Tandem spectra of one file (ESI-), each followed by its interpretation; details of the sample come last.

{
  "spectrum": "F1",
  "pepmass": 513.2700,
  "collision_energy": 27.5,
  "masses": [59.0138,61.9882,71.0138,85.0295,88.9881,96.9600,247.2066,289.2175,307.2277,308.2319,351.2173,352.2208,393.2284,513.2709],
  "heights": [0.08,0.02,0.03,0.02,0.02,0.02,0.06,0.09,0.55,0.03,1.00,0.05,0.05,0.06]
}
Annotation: Fragments: 289.2175 C19H29O2-, 59.0138 C2H3O2-. Ion C26H41O10-, likely [M-H]- of C26H42O10; structure open.

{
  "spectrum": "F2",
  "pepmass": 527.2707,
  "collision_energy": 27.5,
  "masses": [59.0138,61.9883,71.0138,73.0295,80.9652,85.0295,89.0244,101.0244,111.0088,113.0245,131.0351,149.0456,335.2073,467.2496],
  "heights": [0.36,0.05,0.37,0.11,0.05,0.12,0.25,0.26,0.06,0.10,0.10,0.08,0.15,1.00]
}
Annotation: Ion C23H43O13-, likely [M+CH3COO]- of C21H40O11; structure open.

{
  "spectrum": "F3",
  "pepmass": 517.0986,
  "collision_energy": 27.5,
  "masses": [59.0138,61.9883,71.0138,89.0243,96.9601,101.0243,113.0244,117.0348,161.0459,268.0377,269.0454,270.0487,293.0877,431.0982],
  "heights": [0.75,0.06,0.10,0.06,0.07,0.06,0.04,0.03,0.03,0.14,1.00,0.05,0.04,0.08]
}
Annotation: Likely O=C(O)CC(=O)OCC1OC(Oc2cc(O)c3c(=O)cc(-c4ccc(O)cc4)oc3c2)C(O)C(O)C1O or a close isomer (C24H22O13, [M-H]-).
Candidates for C24H22O13 [M-H]-, with the chance of each: 16% O=C(O)CC(=O)OCC1OC(Oc2cc(O)c3c(=O)cc(-c4ccc(O)cc4)oc3c2)C(O)C(O)C1O; 84% none of these

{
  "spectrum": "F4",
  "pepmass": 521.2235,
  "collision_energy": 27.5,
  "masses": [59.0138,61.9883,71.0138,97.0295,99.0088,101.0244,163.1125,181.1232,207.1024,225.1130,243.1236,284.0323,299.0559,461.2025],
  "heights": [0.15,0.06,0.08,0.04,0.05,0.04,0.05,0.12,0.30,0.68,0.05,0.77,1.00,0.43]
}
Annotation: The ion is C23H37O13-.

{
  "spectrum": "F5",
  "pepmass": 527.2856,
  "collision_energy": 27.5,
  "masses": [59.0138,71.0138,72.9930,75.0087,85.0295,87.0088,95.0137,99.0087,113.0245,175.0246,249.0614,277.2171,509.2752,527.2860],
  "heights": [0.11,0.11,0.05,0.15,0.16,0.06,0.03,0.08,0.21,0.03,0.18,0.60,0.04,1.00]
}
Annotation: The ion is C27H43O10-.

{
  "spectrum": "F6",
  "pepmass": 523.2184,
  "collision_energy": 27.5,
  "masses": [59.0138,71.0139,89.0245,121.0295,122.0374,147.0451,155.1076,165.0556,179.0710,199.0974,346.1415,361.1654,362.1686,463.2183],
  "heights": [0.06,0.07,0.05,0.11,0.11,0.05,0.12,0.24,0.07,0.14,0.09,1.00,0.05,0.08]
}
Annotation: The ion is C26H35O11-.

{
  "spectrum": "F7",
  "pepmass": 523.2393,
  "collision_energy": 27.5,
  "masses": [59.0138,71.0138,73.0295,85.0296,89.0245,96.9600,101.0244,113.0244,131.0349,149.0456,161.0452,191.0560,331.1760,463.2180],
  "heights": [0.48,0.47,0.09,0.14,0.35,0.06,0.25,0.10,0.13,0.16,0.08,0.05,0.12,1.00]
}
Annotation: The ion is C23H39O13-.

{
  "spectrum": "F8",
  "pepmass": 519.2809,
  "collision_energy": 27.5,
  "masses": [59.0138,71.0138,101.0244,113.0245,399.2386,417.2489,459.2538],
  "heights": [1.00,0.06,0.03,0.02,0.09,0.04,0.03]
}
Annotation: Tentative composition C25H43O11-.

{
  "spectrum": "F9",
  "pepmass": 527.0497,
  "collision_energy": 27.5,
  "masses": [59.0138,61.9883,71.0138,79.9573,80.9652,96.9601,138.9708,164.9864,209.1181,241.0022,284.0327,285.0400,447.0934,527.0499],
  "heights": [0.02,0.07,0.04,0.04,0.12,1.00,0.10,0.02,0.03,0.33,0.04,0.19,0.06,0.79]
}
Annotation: Fragment formulas: 241.0022 C6H9O8S-, 96.9601 HO4S-, 80.9652 HO3S-. Ion C21H19O14S-, likely [M-H]- of C21H20O14S; structure open.
Candidates for C21H20O14S [M-H]-, with the chance of each: 14% O=c1c(OC2OC(COS(=O)(=O)O)C(O)C(O)C2O)c(-c2ccc(O)cc2)oc2cc(O)cc(O)c12; 86% none of these

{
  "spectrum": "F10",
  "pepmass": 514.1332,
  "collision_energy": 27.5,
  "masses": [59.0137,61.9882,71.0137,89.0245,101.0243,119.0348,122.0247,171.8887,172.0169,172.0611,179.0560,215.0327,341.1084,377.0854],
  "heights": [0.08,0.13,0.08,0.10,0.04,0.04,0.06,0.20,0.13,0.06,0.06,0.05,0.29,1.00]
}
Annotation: Low-mass fragments fit 122.0247 C6H4NO2-, 89.0245 C3H5O3-, 71.0137 C3H3O2-, 59.0137 C2H3O2-.

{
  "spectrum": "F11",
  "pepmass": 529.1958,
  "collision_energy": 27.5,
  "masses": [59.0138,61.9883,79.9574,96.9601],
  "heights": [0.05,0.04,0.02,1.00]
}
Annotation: Ranked ion formulas (unconfirmed): C21H37O13S- (score 0.57, explains 86%). If right, neutral C20H36O11S, [M+HCOO]-. Under C21H37O13S-: main product ions: 96.9601 HO4S-, 59.0138 C2H3O2-.

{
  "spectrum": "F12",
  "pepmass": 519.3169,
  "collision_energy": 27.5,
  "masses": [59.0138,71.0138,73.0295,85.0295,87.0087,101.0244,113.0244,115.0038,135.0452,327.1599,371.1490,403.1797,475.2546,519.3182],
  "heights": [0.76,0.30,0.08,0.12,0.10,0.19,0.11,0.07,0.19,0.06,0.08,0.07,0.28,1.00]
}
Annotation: Assigned ions: 71.0138 C3H3O2-, 59.0138 C2H3O2-. Ion C26H47O10-, likely [M-H]- of C26H48O10; structure open.

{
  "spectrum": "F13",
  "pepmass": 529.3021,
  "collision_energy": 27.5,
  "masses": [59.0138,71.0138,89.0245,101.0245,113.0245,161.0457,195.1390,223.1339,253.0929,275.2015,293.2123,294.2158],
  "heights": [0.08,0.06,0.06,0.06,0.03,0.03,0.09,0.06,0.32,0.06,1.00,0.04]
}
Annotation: Fragments: 293.2123 C18H29O3-, 253.0929 C9H17O8-, 195.1390 C12H19O2-, 59.0138 C2H3O2-. A weak lead: MGMG 18:3;O, C27H46O10, [M-H]-.

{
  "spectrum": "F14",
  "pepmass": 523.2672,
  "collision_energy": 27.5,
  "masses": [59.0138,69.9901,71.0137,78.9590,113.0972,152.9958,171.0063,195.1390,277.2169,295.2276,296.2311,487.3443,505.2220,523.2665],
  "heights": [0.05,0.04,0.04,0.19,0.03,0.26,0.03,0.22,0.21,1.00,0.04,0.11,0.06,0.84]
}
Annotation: Assigned ions: 195.1390 C12H19O2-, 152.9958 C3H6O5P-, 78.9590 O3P-, 59.0138 C2H3O2-. The ion is C24H44O10P-.

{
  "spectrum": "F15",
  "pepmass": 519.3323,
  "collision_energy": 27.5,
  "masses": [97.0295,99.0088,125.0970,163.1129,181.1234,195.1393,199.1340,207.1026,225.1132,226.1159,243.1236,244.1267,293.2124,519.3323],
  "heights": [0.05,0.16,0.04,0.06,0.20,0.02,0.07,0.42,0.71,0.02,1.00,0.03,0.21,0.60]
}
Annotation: Tentative composition C30H47O7-.

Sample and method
Species named by the depositors: Boehmeria nivea
Instrument: Q Exactive
Dataset: Reference metabolome of Boehmeria nivea, several tissues, redundant spectra removed
